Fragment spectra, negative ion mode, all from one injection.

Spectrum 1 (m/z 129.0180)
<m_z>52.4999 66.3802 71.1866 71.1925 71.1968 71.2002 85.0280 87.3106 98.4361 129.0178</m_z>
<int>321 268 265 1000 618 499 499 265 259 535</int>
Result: Reads as inorganic or metal-containing ion. A better scan would help confirm this. Confidence 0.78. The spectrum may be mixed. Retention 31.7 min. Energy setting: 21.5.

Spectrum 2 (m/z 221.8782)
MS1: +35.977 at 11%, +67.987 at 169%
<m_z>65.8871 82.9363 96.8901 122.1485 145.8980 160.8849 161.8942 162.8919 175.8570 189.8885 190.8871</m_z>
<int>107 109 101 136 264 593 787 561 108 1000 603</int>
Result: Reads as inorganic or metal-containing ion. Confidence 0.80. Retention 31.7 min. Energy setting: 21.5.

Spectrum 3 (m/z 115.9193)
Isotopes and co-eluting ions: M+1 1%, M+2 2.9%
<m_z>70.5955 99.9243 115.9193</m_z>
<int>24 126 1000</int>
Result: Reads as inorganic or metal-containing ion. A better scan would help confirm this. Confidence 0.78. Retention 31.7 min. Energy setting: 21.5.

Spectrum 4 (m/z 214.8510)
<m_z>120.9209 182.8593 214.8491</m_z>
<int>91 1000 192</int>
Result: Reads as inorganic or metal-containing ion. A better scan would help confirm this. Confidence 0.78. The spectrum may be mixed. Retention 31.7 min. Energy setting: 21.5.

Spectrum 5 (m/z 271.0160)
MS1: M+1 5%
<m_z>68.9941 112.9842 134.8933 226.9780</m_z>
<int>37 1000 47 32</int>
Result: Reads as inorganic or metal-containing ion. Confidence 0.80. Retention 31.7 min. Energy setting: 21.5.

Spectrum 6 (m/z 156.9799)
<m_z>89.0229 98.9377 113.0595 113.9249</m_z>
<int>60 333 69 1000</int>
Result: Reads as inorganic or metal-containing ion. Confidence 0.80. Retention 31.7 min. Energy setting: 21.5.

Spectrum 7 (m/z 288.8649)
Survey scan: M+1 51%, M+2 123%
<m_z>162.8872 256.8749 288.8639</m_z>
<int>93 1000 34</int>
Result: Reads as inorganic or metal-containing ion. A better scan would help confirm this. Confidence 0.78. Retention 31.7 min. Energy setting: 21.5.

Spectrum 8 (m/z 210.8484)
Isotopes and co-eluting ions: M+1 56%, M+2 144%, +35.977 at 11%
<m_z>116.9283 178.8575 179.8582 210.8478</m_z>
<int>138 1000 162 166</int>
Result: Reads as inorganic or metal-containing ion. Confidence 0.80. Retention 31.7 min. Energy setting: 21.5.

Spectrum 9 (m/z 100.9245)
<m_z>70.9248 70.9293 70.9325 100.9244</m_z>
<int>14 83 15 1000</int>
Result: Reads as inorganic or metal-containing ion. Confidence 0.80. The spectrum may be mixed. Retention 31.8 min. Energy setting: 21.5.

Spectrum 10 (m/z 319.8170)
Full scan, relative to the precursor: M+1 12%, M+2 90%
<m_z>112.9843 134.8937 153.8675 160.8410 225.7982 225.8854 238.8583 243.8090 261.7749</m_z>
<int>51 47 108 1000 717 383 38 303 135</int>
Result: Reads as inorganic or metal-containing ion. Confidence 0.80. Retention 31.7 min. Energy setting: 21.5.

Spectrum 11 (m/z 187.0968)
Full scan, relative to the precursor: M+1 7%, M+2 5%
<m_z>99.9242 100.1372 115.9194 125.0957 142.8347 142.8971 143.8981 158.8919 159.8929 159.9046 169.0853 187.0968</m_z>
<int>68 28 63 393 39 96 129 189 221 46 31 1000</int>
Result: Reads as inorganic or metal-containing ion. A better scan would help confirm this. Confidence 0.78. Retention 31.8 min. Energy setting: 21.5.

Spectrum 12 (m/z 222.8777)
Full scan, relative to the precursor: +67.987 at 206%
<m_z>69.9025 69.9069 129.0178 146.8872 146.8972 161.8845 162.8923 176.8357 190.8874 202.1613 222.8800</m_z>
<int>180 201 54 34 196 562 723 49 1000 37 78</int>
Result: Reads as inorganic or metal-containing ion. Confidence 0.80. Retention 31.7 min. Energy setting: 21.5.

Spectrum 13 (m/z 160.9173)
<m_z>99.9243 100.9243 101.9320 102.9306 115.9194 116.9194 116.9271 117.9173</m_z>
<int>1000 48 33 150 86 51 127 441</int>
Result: Reads as inorganic or metal-containing ion. Confidence 0.80. The spectrum may be mixed. Retention 31.8 min. Energy setting: 21.5.

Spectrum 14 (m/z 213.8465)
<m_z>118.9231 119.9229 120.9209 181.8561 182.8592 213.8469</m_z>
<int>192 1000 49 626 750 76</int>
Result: Reads as inorganic or metal-containing ion. Confidence 0.80. The spectrum may be mixed. Retention 31.7 min. Energy setting: 21.5.

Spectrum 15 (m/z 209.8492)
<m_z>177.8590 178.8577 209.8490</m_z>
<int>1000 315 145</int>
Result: Reads as inorganic or metal-containing ion. Confidence 0.80. Retention 31.7 min. Energy setting: 21.5.

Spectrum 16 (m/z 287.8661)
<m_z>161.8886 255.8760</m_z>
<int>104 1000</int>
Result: Reads as inorganic or metal-containing ion. A better scan would help confirm this. Confidence 0.78. Retention 31.7 min. Energy setting: 21.5.

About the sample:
Organism: Solanum lycopersicum
Acquired on: Thermo Q Exactive Plus Orbitrap
Treatment: hypoxia (48 h waterlogging)
Extract: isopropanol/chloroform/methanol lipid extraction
Strain: Moneymaker
Material: roots
Method: C30 reversed phase, negative mode
This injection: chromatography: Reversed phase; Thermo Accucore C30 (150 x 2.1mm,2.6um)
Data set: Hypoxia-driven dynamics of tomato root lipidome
